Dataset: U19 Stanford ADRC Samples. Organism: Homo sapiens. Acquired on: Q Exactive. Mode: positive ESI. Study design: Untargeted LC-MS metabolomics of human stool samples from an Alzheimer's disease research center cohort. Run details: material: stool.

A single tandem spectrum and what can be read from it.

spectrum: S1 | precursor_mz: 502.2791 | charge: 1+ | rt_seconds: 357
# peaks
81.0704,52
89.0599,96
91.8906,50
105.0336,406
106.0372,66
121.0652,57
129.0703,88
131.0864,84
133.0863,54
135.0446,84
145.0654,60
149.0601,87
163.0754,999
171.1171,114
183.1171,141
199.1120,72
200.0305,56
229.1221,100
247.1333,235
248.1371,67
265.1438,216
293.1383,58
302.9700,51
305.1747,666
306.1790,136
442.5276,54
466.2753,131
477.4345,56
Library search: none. No formula scored well. Small ions: 171.1171 C13H15+, 133.0863 C6H13O3+, 129.0703 C10H9+, 121.0652 C8H9O+, 89.0599 C4H9O2+, 81.0704 C6H9+.
